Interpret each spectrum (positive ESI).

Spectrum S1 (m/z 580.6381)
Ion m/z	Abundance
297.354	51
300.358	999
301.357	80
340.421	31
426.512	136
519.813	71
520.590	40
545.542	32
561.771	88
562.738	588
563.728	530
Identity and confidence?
Composition C39H82NO+; not identified further. This scan alone may not settle the call. Elutes at 4165 s.

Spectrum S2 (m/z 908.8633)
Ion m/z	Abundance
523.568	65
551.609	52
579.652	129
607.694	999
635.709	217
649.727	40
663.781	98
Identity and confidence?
Best ion formula, uncertain: C57H114NO6+. Elutes at 4407 s.

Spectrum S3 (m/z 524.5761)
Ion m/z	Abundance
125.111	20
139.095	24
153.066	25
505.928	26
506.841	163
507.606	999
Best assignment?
Best ion formula, uncertain: C35H74NO+. Some main peaks are unassigned, so the spectrum may be mixed. Elutes at 3952 s.

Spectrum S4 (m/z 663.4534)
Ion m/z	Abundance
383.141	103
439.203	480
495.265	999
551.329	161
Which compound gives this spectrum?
[M+H]+ of C42H63O4P; probably Tris(2,4-di-tert-butylphenyl)phosphate, CC(C)(C)c1ccc(OP(=O)(Oc2ccc(C(C)(C)C)cc2C(C)(C)C)Oc2ccc(C(C)(C)C)cc2C(C)(C)C)c(C(C)(C)C)c1 or a near isomer. Likely class: Organic phosphoric acids and derivatives. (p = 0.83). Elutes at 3866 s.
Structure candidates for C42H63O4P [M+H]+, most likely first: Tris(2,4-di-tert-butylphenyl)phosphate, CC(C)(C)c1ccc(OP(=O)(Oc2ccc(C(C)(C)C)cc2C(C)(C)C)Oc2ccc(C(C)(C)C)cc2C(C)(C)C)c(C(C)(C)C)c1 43%; tris(3,5-ditert-butylphenyl) phosphate, CC(C)(C)c1cc(OP(=O)(Oc2cc(C(C)(C)C)cc(C(C)(C)C)c2)Oc2cc(C(C)(C)C)cc(C(C)(C)C)c2)cc(C(C)(C)C)c1 3%; none of these 54%
Peak formulas, by exact mass: 551.329 C34H48O4P+ loss of C8H16; 495.265 C30H40O4P+ loss of C12H24; 439.203 C26H32O4P+; 383.141 C22H24O4P+

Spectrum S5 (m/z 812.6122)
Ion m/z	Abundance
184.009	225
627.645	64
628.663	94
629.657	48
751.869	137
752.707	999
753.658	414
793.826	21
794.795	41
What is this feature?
Composition C46H87NO8P+; not identified further. This scan alone may not settle the call. Some main peaks are unassigned, so the spectrum may be mixed. Elutes at 3906 s.

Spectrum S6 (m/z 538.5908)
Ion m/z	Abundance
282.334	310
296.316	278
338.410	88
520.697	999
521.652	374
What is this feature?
Reads as inorganic or metal-containing ion. (p = 0.80). Elutes at 4118 s.

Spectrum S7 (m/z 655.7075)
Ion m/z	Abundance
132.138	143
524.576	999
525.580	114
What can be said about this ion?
Reads as inorganic or metal-containing ion. (p = 0.80). Elutes at 4069 s.

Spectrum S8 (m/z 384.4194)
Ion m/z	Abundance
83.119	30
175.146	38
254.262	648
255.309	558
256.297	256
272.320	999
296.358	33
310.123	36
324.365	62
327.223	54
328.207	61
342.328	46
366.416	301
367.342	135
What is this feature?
Composition C25H54NO+; not identified further. This scan alone may not settle the call. Some main peaks are unassigned, so the spectrum may be mixed. Elutes at 3903 s.

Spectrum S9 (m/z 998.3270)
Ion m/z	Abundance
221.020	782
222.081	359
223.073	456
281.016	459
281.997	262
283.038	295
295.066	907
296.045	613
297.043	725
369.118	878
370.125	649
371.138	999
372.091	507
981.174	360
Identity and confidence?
Reads as siloxane background ion. This scan alone may not settle the call. (p = 0.93). Elutes at 4102 s.

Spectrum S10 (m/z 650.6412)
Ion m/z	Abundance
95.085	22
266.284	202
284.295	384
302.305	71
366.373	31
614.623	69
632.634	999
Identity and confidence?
A weak lead: Cer 42:1;O2, C42H83NO3, [M+H]+. (p = 0.67). Elutes at 3883 s.
Peak formulas, by exact mass: 632.634 C42H82NO2+ loss of H2O; 614.623 C42H80NO+ loss of 2 H2O; 302.305 C18H40NO2+; 284.295 C18H38NO+; 266.284 C18H36N+

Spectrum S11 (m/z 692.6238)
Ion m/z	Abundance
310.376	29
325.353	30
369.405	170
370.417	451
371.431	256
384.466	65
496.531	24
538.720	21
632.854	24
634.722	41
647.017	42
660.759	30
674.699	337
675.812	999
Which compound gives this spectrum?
Reads as inorganic or metal-containing ion. (p = 0.65). Elutes at 4338 s.

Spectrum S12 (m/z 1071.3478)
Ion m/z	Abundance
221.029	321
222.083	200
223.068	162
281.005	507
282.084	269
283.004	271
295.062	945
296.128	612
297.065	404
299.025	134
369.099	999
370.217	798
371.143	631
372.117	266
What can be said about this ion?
Reads as siloxane background ion. This scan alone may not settle the call. (p = 0.93). Elutes at 4143 s.

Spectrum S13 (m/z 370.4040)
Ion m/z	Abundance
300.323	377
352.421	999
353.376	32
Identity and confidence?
Best ion formula, uncertain: C24H52NO+. This scan alone may not settle the call. Elutes at 3916 s.

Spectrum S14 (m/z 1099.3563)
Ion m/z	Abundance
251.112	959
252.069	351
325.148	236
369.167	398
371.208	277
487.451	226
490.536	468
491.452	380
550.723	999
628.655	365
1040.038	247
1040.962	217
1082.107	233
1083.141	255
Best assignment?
Reads as siloxane background ion. This scan alone may not settle the call. (p = 0.93). Elutes at 4090 s.

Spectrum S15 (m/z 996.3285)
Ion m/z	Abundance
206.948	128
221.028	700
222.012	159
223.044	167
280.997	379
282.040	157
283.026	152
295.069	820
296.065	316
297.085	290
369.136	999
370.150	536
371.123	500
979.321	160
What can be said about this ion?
Reads as siloxane background ion. This scan alone may not settle the call. (p = 0.93). Elutes at 4100 s.

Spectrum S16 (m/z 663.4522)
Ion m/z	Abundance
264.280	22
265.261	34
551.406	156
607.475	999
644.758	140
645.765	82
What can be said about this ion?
Composition C42H64O4P+; not identified further. This scan alone may not settle the call. Elutes at 4037 s.

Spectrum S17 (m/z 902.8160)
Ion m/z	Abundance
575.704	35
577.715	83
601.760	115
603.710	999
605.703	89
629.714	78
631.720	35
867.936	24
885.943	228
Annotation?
Best ion formula, uncertain: C57H108NO6+. Elutes at 4296 s.

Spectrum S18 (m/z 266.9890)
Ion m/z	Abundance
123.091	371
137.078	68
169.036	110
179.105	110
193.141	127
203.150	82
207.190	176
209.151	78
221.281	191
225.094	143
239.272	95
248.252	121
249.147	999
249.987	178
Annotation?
Reads as inorganic or metal-containing ion. This scan alone may not settle the call. (p = 0.78). Elutes at 3865 s.

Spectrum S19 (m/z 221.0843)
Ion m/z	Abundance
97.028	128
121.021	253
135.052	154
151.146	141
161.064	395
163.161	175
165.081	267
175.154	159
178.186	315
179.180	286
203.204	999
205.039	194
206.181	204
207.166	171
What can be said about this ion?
Losses from the precursor: C2H4O2 to 161.064. Elutes at 3847 s.

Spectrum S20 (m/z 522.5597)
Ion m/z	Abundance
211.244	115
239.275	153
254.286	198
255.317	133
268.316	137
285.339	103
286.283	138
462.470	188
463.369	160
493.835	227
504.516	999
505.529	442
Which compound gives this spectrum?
Best ion formula, uncertain: C35H72NO+. This scan alone may not settle the call. Elutes at 4197 s.

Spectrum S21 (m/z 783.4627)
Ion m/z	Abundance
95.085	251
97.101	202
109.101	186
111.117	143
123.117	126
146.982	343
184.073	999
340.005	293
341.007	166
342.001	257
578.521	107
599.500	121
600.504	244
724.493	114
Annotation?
Small ions: 123.117 C9H15+, 111.117 C8H15+, 109.101 C8H13+, 97.101 C7H13+, 95.085 C7H11+. Elutes at 3969 s.

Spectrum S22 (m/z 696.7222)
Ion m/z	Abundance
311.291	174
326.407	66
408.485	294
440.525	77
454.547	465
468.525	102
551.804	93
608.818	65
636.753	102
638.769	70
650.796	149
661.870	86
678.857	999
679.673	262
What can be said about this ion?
Reads as inorganic or metal-containing ion. (p = 0.65). Elutes at 4098 s.

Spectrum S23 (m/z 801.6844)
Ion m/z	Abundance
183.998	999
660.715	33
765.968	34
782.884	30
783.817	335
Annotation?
Best ion formula, uncertain: C46H94N2O6P+. This scan alone may not settle the call. Some main peaks are unassigned, so the spectrum may be mixed. Elutes at 4009 s.

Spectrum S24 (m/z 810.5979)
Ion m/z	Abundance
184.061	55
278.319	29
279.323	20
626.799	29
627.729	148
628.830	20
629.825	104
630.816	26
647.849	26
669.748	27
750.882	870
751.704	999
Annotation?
Composition C46H85NO8P+; not identified further. This scan alone may not settle the call. Some main peaks are unassigned, so the spectrum may be mixed. Elutes at 3877 s.

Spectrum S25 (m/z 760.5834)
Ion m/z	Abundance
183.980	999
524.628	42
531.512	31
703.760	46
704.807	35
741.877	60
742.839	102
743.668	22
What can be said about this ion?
A weak lead: PC 34:1, C42H82NO8P, [M+H]+. (p = 0.59). Elutes at 4160 s.

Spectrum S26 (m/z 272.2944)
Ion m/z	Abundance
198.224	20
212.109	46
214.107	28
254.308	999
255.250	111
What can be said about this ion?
Best ion formula, uncertain: C17H38NO+. This scan alone may not settle the call. Some main peaks are unassigned, so the spectrum may be mixed. Elutes at 4140 s.

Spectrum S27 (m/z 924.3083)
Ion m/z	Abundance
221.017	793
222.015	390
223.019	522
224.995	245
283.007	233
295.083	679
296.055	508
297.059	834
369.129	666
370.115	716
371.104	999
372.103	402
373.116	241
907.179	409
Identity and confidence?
Reads as siloxane background ion. This scan alone may not settle the call. (p = 0.93). Elutes at 4059 s.

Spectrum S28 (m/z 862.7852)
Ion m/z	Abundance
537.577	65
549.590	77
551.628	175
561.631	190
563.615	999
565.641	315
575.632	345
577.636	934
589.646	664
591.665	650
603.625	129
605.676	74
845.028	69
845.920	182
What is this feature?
Best ion formula, uncertain: C54H104NO6+. Elutes at 4278 s.

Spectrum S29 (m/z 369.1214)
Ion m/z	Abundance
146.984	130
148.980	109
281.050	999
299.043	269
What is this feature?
Reads as siloxane background ion. This scan alone may not settle the call. (p = 0.93). Elutes at 3850 s.

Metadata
Organism or sample type: Homo sapiens
MS platform: LTQ Orbitrap Velos
Preparation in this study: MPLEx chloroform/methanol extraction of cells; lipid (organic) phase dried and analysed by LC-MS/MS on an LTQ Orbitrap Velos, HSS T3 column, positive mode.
Sample: time: 0 h; method: lipidomics LC-MS/MS, positive mode, HSS T3, LTQ Orbitrap Velos; material: primary lung fibroblasts; treatment: icMERS-CoV infection
Study: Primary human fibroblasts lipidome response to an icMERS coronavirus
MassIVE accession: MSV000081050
